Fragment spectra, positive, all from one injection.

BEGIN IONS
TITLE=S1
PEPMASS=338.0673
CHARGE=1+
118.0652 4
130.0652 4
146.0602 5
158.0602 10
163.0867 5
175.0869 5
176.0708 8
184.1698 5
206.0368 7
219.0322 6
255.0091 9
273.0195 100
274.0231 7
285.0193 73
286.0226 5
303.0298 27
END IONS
Ion C12H18Cl2N3O4+, likely [M+NH4]+ of C12H14Cl2N2O4; structure open. Likely class: Benzene and substituted derivatives. tR 1.0 min.
Possible structures for C12H14Cl2N2O4 [M+NH4]+ (probability): NC(=O)c1ccc(C(O)C(CO)NC(=O)C(Cl)Cl)cc1 (18%); O=CNc1ccc(C(O)C(CO)NC(=O)C(Cl)Cl)cc1 (in silico) (12%); not listed (70%)
Peaks: 130.0652: C9H8N+; 146.0602: C9H8NO+; 158.0602: C10H8NO+; 163.0867: C9H11N2O+; 175.0869: C10H11N2O+; 176.0708: C10H10NO2+; 206.0368: C11H9ClNO+; 219.0322: C11H8ClN2O+; 255.0091: C11H9Cl2N2O+; 273.0195: C11H11Cl2N2O2+; 285.0193: C12H11Cl2N2O2+; 303.0298: C12H13Cl2N2O3+

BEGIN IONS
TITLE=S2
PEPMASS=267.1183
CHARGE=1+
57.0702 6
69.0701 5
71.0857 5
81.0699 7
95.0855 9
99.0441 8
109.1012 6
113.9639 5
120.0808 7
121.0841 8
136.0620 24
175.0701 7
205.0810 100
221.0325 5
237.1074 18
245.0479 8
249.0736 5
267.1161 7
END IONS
Ion formula probably C8H16N6NaO3+. A better scan would help confirm this. tR 1.2 min.
Possible structures for C8H16N6O3 [M+Na]+ (probability): COCN(COC)c1nc(N)nc(NCO)n1 (29%); COCNc1nc(NCO)nc(NCOC)n1 (6%); COCNc1nc(N)nc(N(CO)COC)n1 (3%); not listed (62%)
Peaks: 57.0702: C4H9+; 136.0620: C5H6N5+; 205.0810: C6H10N6NaO+; 237.1074: C7H14N6NaO2+; 267.1161: C8H16N6NaO3+ precursor

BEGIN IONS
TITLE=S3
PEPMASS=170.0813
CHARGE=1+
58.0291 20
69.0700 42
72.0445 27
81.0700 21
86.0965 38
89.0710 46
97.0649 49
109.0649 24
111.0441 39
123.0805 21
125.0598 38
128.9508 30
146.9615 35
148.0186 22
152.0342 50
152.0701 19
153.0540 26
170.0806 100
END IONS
Ion formula C8H12NO3+; adduct and structure open. tR 1.1 min.
Peaks: 58.0291: C2H4NO+; 69.0700: C5H9+; 72.0445: C3H6NO+; 81.0700: C6H9+; 86.0965: C5H12N+; 97.0649: C6H9O+; 109.0649: C7H9O+; 111.0441: C6H7O2+; 125.0598: C7H9O2+; 152.0701: C8H10NO2+; 153.0540: C8H9O3+; 170.0806: C8H12NO3+ precursor

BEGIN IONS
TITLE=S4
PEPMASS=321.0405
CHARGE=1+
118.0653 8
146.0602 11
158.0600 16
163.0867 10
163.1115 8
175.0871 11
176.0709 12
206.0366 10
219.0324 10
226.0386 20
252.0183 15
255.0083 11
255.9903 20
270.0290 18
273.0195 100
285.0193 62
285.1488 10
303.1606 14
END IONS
Tentatively NC(=O)c1ccc(C(O)C(CO)NC(=O)C(Cl)Cl)cc1 or a related isomer (C12H14Cl2N2O4, [M+H]+). tR 1.1 min.
Possible structures for C12H14Cl2N2O4 [M+H]+ (probability): NC(=O)c1ccc(C(O)C(CO)NC(=O)C(Cl)Cl)cc1 (36%); O=CNc1ccc(C(O)C(CO)NC(=O)C(Cl)Cl)cc1 (in silico) (3%); not listed (61%)
Peaks: 118.0653: C8H8N+; 146.0602: C9H8NO+; 158.0600: C10H8NO+; 163.0867: C9H11N2O+; 163.1115: C11H15O+; 175.0871: C10H11N2O+; 176.0709: C10H10NO2+; 206.0366: C11H9ClNO+; 219.0324: C11H8ClN2O+; 226.0386: C11H11ClO3+•; 252.0183: C9H12Cl2NO3+; 255.0083: C11H9Cl2N2O+; 273.0195: C11H11Cl2N2O2+; 285.0193: C12H11Cl2N2O2+

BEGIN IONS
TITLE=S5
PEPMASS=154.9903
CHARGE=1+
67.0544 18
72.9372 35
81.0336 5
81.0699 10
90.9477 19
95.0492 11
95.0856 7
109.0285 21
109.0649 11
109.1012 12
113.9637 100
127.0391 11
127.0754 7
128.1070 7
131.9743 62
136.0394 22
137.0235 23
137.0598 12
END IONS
Likely iron adduct ion: FeC4H7N2O+. tR 0.9 min.

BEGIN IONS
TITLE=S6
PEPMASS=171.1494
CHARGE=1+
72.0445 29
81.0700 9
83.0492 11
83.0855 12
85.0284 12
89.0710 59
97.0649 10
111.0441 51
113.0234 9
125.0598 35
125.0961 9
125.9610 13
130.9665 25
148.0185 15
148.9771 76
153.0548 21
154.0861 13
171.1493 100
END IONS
Ion formula probably C9H19N2O+. A better scan would help confirm this. tR 1.0 min.

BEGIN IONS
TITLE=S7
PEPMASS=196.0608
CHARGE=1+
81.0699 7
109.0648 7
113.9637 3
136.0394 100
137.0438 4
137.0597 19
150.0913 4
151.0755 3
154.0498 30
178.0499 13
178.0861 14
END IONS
Tentatively N-Acetyl Mesalazine, CC(=O)Nc1ccc(O)c(C(=O)O)c1 or a related isomer (C9H9NO4, [M+H]+). Likely class: Benzene and substituted derivatives. tR 1.0 min.
Possible structures for C9H9NO4 [M+H]+ (probability): 4-acetamidosalicylic acid, CC(=O)Nc1ccc(C(=O)O)c(O)c1 (9%); N-Acetyl Mesalazine, CC(=O)Nc1ccc(O)c(C(=O)O)c1 (7%); 3-Acetamido-4-hydroxybenzoic acid, CC(=O)Nc1cc(C(=O)O)ccc1O (3%); not listed (81%)
Peaks: 81.0699: C6H9+; 109.0648: C7H9O+; 136.0394: C7H6NO2+; 137.0597: C8H9O2+; 154.0498: C7H8NO3+; 178.0499: C9H8NO3+

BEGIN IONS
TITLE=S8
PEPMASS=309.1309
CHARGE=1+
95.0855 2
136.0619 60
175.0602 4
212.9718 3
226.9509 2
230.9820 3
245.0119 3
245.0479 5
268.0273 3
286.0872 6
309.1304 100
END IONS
Ion formula probably C14H22NaO6+. Another ion of the same compound would help confirm this. tR 0.9 min.

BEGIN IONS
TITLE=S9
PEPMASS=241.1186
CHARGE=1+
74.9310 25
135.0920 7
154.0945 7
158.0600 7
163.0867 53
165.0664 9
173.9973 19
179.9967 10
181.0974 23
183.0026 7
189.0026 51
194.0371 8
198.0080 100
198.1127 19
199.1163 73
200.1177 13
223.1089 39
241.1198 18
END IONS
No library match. Formula: undetermined. Neutral losses: H2O to 223.1089, HNCO to 198.1127, C2H4O2 to 181.0974. Low-mass fragments fit 135.0920 C8H11N2+. tR 1.1 min.

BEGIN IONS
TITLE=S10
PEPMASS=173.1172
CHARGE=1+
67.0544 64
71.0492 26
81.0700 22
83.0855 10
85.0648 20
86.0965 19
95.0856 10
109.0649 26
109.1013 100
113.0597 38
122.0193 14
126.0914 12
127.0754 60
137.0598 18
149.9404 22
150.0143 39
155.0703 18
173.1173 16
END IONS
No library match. Formula: undetermined. Neutral losses: C2H6O to 127.0754, CH2O2 + H2O to 109.1013. Low-mass fragments fit 127.0754 C7H11O2+, 126.0914 C7H12NO+, 113.0597 C6H9O2+, 109.1013 C8H13+, 95.0856 C7H11+, 85.0648 C5H9O+, 83.0855 C6H11+, 81.0700 C6H9+, 71.0492 C4H7O+, 67.0544 C5H7+. tR 1.1 min.

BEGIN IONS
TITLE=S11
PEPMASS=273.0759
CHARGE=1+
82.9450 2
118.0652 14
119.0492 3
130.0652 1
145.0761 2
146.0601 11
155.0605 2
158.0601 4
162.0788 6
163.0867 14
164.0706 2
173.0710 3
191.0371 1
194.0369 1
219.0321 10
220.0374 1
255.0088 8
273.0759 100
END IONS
Likely calcium adduct ion: CaC9H17N2O5+. tR 1.1 min.

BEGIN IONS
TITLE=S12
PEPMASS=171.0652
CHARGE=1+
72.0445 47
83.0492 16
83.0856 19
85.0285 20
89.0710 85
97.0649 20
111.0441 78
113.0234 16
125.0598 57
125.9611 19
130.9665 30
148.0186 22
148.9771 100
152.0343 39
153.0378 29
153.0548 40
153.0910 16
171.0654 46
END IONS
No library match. Formula: undetermined. Neutral losses: H2O to 153.0548, CH2O2 to 125.0598, C2H4O2 to 111.0441, C2H2O3 to 97.0649. Low-mass fragments fit 153.0548 C8H9O3+, 125.0598 C7H9O2+, 113.0234 C5H5O3+, 111.0441 C6H7O2+, 97.0649 C6H9O+, 89.0710 C3H9N2O+, 85.0285 C4H5O2+, 83.0856 C6H11+, 83.0492 C5H7O+. tR 1.0 min.

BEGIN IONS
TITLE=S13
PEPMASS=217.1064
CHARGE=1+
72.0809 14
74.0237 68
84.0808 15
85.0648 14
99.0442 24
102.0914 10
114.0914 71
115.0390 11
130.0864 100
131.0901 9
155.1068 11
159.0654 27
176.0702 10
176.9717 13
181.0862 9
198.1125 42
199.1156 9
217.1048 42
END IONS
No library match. Formula: undetermined. Neutral losses: C5H8O4 to 85.0648. Low-mass fragments fit 159.0654 C7H11O4+, 155.1068 C9H15O2+, 115.0390 C5H7O3+, 114.0914 C6H12NO+, 99.0442 C5H7O2+, 85.0648 C5H9O+, 84.0808 C5H10N+, 72.0809 C4H10N+. tR 1.2 min.

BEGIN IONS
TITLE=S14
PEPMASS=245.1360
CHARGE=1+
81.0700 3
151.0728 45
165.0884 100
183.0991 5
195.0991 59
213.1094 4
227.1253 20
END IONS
Ion formula probably C8H17N6O3+. tR 1.1 min.
Possible structures for C8H16N6O3 [M+H]+ (probability): COCNc1nc(NCO)nc(NCOC)n1 (30%); COCN(COC)c1nc(N)nc(NCO)n1 (18%); not listed (52%)
Peaks: 165.0884: C6H9N6+; 183.0991: C6H11N6O+; 195.0991: C7H11N6O+; 227.1253: C8H15N6O2+

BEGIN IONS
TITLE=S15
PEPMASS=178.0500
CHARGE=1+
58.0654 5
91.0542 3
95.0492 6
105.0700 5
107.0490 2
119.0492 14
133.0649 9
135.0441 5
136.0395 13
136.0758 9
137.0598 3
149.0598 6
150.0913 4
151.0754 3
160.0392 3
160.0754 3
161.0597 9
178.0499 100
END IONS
Ion formula C9H8NO3+; adduct and structure open. A better scan would help confirm this. tR 1.0 min.

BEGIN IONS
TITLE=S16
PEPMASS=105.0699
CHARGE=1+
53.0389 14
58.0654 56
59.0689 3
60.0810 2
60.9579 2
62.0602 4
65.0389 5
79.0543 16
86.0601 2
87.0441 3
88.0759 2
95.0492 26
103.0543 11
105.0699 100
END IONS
Ion formula C8H9+; adduct and structure open. tR 1.1 min.

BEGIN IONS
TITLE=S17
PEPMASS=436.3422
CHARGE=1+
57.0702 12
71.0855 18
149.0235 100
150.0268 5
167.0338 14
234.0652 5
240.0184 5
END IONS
Ion C26H46NO4+, likely [M+NH4]+ of C26H42O4; structure open. Likely class: Benzene and substituted derivatives. tR 0.9 min.
Possible structures for C26H42O4 [M+NH4]+ (probability): Dinonyl phthalate, CCCCCCCCCOC(=O)c1ccccc1C(=O)OCCCCCCCCC (11%); Octyl decyl phthalate, CCCCCCCCCCOC(=O)c1ccccc1C(=O)OCCCCCCCC (5%); 1-O-heptyl 2-O-undecyl benzene-1,2-dicarboxylate, CCCCCCCCCCCOC(=O)c1ccccc1C(=O)OCCCCCCC (4%); bis(2-ethylheptyl) benzene-1,2-dicarboxylate, CCCCCC(CC)COC(=O)c1ccccc1C(=O)OCC(CC)CCCCC (3%); not listed (77%)
Peaks: 57.0702: C4H9+; 71.0855: C5H11+; 149.0235: C8H5O3+; 167.0338: C8H7O4+

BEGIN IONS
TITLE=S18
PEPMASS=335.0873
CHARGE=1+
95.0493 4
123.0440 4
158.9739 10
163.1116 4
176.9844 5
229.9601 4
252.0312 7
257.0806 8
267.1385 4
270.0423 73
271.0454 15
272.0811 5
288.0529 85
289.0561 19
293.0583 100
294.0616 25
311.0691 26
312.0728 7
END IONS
Likely calcium adduct ion: CaC11H21NO8+. tR 0.9 min.

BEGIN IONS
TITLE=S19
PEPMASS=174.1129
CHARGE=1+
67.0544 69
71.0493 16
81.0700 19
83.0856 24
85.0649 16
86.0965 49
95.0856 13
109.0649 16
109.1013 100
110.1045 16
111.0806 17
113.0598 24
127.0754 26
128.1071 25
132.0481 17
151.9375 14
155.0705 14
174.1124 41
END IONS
Ion formula C8H16NO3+; adduct and structure open. tR 1.0 min.
Peaks: 67.0544: C5H7+; 71.0493: C4H7O+; 81.0700: C6H9+; 83.0856: C6H11+; 85.0649: C5H9O+; 86.0965: C5H12N+; 95.0856: C7H11+; 109.0649: C7H9O+; 111.0806: C7H11O+; 113.0598: C6H9O2+; 127.0754: C7H11O2+; 128.1071: C7H14NO+; 174.1124: C8H16NO3+ precursor

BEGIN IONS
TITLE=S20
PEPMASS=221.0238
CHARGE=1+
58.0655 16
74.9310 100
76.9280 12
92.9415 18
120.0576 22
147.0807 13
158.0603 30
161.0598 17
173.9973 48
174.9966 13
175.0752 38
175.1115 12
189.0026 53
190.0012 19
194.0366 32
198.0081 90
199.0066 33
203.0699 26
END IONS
Likely calcium adduct ion: CaC5H12N3O2Cl+. tR 1.1 min.

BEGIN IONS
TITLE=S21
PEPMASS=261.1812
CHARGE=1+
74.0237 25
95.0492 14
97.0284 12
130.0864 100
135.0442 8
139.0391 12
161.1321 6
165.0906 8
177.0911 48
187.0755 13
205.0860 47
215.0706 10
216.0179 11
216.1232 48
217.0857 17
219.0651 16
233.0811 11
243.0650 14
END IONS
Ion formula probably C12H25N2O4+. Another ion of the same compound would help confirm this. tR 1.0 min.
Peaks: 74.0237: C2H4NO2+; 95.0492: C6H7O+; 97.0284: C5H5O2+; 130.0864: C6H12NO2+; 135.0442: C8H7O2+; 139.0391: C7H7O3+; 165.0906: C10H13O2+; 216.1232: C10H18NO4+

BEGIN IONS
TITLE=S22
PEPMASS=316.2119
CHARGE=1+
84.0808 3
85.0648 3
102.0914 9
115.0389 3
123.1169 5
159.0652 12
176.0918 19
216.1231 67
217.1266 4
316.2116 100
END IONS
Tentatively COC(=O)CCC(=O)OCCN1C(C)(C)CC(O)CC1(C)C (C16H29NO5, [M+H]+). tR 1.1 min.
Possible structures for C16H29NO5 [M+H]+ (probability): COC(=O)CCC(=O)OCCN1C(C)(C)CC(O)CC1(C)C (66%); C=C(CC(=O)OC)OOCCN1C(C)(C)CC(O)CC1(C)C (6%); COC(=O)CCC(=O)OCCN1C(C)(C)CCC(O)C1(C)C (3%); not listed (25%)
Peaks: 85.0648: C5H9O+; 102.0914: C5H12NO+; 115.0389: C5H7O3+; 123.1169: C9H15+; 159.0652: C7H11O4+; 176.0918: C7H14NO4+; 216.1231: C10H18NO4+; 316.2116: C16H30NO5+ precursor

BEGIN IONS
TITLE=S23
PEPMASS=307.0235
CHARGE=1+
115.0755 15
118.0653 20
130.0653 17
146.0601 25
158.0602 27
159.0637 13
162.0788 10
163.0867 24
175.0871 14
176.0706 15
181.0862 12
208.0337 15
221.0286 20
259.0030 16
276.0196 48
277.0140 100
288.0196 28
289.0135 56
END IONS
Likely metal adduct ion. tR 1.1 min.

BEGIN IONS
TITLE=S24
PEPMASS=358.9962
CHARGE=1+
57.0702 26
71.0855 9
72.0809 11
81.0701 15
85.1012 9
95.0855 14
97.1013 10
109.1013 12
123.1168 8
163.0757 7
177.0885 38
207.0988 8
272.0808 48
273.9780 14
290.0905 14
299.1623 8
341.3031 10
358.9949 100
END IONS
Ion formula probably C12H14Cl2KN2O4+. Another ion of the same compound would help confirm this. tR 1.1 min.

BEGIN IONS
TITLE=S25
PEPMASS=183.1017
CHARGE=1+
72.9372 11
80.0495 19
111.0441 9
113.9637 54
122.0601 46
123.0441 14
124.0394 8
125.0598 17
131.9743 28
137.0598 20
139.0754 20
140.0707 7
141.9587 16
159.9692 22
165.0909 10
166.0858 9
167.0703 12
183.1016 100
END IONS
Ion C10H15O3+, likely [M+H]+ of C10H14O3; structure open. Much of the strong signal is not assigned to this ion. tR 0.9 min.

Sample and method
Organism: Alternaria
MS platform: Q Exactive
Study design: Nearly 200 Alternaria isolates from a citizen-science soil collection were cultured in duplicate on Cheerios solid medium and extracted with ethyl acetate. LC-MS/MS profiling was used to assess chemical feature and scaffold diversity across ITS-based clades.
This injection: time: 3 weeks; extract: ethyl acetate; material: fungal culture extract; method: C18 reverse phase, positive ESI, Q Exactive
Dataset: Chemical and Genetic Fungal Diversity
Accession: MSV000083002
